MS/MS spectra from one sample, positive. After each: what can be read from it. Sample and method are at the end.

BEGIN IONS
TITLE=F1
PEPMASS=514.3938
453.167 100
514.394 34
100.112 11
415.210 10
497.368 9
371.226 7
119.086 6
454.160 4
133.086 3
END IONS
By mass alone: 119.086 C9H11+, 100.112 C6H14N+. RT = 0.9 min

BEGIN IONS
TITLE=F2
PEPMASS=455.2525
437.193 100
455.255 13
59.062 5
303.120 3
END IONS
Ion formula probably C26H35N2O5+. Another ion of the same compound would help confirm this. Much of the strong signal is not assigned to this ion. RT = 0.9 min

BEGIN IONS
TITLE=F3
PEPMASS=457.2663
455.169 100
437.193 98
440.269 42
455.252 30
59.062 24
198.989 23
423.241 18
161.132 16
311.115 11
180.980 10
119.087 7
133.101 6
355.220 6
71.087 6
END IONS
By mass alone: 161.132 C12H17+, 133.101 C10H13+. RT = 0.9 min

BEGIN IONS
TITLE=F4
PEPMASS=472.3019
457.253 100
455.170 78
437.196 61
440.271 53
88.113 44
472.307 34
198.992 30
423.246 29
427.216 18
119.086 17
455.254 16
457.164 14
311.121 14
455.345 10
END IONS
By mass alone: 119.086 C9H11+, 88.113 C5H14N+. RT = 0.9 min

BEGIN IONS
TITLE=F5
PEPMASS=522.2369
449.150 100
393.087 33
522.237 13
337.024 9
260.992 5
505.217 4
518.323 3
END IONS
Tentative formulas, best first: C23H40NO10S+ 0.18. RT = 0.9 min

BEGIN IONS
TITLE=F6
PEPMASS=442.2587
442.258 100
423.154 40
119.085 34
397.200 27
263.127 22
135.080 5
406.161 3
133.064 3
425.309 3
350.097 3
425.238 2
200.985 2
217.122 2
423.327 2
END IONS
Precursor loses C2H7N to 397.200. By mass alone: 119.085 C9H11+. RT = 1.0 min

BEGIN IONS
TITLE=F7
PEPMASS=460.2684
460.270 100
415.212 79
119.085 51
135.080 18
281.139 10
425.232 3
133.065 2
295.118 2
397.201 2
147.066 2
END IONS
Ion formula probably C26H38NO6+. Confidence 0.59. RT = 1.1 min.
Annotated peaks: 119.085 = C9H11+; 135.080 = C9H11O+; 281.139 = C15H21O5+; 415.212 = C24H31O6+ (loss of C2H7N); 425.232 = C26H33O5+ (loss of H2O + NH3); 460.270 = precursor

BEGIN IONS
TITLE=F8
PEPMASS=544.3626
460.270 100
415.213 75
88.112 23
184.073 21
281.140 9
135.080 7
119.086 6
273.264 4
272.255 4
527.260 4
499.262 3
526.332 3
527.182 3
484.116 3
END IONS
Tentative formulas, best first: C32H50NO6+ 0.43. By mass alone: 119.086 C9H11+, 88.112 C5H14N+. RT = 1.1 min

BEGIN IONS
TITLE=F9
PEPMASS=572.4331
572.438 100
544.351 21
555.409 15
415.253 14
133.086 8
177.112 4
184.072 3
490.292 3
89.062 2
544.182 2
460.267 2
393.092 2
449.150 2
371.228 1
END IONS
Ion formula probably C28H62NO10+. A better scan would help confirm this. Confidence 0.70. RT = 1.1 min.
Annotated peaks: 133.086 = C6H13O3+; 177.112 = C8H17O4+; 371.228 = C16H35O9+; 415.253 = C18H39O10+; 555.409 = C28H59O10+ (loss of NH3); 572.438 = precursor
Ranked candidates for C28H58O10 [M+NH4]+: CCCCCCCCCCOCCOCCOCCOCCOCCOCCOCCOCCOCCO (0.32); none of these (0.68)

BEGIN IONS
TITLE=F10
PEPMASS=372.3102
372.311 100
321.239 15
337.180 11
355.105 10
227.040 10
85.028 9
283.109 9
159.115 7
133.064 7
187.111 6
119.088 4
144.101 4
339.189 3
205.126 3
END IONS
Ion formula probably C21H42NO4+. A better scan would help confirm this. RT = 1.1 min

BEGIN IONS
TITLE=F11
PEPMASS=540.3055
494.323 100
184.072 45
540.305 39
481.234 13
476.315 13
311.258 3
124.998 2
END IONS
Ion formula probably C26H48NNaO7P+. A better scan would help confirm this. RT = 1.1 min

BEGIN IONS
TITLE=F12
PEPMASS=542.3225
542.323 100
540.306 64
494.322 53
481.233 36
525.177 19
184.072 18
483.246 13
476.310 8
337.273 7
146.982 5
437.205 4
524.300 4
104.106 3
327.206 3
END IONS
Ion formula probably C26H50NNaO7P+. RT = 1.1 min

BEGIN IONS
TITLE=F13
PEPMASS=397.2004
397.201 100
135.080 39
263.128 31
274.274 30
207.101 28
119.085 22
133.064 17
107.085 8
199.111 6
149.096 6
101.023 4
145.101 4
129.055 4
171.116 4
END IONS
Ion formula probably C24H29O5+. Confidence 0.58. RT = 1.1 min.
Annotated peaks: 101.023 = C4H5O3+; 107.085 = C8H11+; 119.085 = C9H11+; 129.055 = C6H9O3+; 133.064 = C9H9O+; 135.080 = C9H11O+; 145.101 = C11H13+; 149.096 = C10H13O+; 171.116 = C13H15+; 207.101 = C12H15O3+; 263.128 = C15H19O4+; 397.201 = precursor
Ranked candidates for C24H30O6 [M+H-H2O]+: Dimethyldibenzylidene sorbitol, Cc1ccc(C2OC3COC(c4ccc(C)c(C)c4)OC3C(C(O)CO)O2)cc1C (0.10); Cc1cc(C)cc(C2OC3COC(c4cc(C)cc(C)c4)OC3C(C(O)CO)O2)c1 (0.03); none of these (0.87)

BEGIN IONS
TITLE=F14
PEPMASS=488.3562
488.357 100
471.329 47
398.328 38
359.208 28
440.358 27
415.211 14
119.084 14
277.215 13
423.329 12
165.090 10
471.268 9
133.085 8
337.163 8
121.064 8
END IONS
Ion formula probably C26H50NO7+. A better scan would help confirm this. Confidence 0.79. RT = 1.1 min.
Annotated peaks: 121.064 = C8H9O+; 165.090 = C10H13O2+; 359.208 = C18H31O7+; 398.328 = C23H44NO4+ (loss of C3H6O3); 423.329 = C22H47O7+ (loss of C4H3N); 471.329 = C26H47O7+ (loss of NH3); 488.357 = precursor

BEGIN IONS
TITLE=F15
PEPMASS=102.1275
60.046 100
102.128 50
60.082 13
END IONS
Ion formula probably C6H16N+. RT = 1.2 min

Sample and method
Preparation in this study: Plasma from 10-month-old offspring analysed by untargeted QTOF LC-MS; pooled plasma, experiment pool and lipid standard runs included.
Sample metadata: run type: pooled QC
Data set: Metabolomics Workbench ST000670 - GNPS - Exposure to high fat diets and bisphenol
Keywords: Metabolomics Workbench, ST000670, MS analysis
